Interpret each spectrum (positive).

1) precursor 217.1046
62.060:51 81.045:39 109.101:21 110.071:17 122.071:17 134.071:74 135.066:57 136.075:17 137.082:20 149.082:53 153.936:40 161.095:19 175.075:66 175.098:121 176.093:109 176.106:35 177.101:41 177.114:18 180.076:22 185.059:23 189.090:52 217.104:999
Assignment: By mass alone: 149.082 C7H9N4+, 137.082 C6H9N4+, 135.066 C6H7N4+, 134.071 C7H8N3+, 122.071 C6H8N3+, 110.071 C5H8N3+, 81.045 C4H5N2+, 62.060 C2H8NO+. Eluted at 610 s.

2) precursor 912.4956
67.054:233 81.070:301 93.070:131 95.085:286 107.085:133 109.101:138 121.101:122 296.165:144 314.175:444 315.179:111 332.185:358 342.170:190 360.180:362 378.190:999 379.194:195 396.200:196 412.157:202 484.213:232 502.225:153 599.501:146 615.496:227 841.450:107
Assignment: Ion formula probably C46H74NO17+. Eluted at 610 s.
Annotated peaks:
  615.496: C39H67O5+
  599.501: C39H67O4+
  484.213: C30H30NO5+
  396.200: C20H30NO7+
  378.190: C20H28NO6+
  360.180: C20H26NO5+
  342.170: C20H24NO4+
  332.185: C19H26NO4+
  314.175: C19H24NO3+
  296.165: C19H22NO2+
  121.101: C9H13+
  109.101: C8H13+
  107.085: C8H11+
  95.085: C7H11+
  93.070: C7H9+
  81.070: C6H9+
  67.054: C5H7+

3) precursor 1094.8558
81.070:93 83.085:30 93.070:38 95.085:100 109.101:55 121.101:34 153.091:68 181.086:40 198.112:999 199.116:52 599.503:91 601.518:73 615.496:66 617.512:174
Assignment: By mass alone: 109.101 C8H13+, 95.085 C7H11+, 81.070 C6H9+. Eluted at 609 s.

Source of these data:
Acquired on: Q Exactive
Study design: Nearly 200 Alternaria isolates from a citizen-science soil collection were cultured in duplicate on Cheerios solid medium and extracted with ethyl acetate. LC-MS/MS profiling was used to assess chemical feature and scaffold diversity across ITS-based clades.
Extract: ethyl acetate
Method: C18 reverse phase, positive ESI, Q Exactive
Run type: standard
Project: Chemical and Genetic Fungal Diversity
Accession: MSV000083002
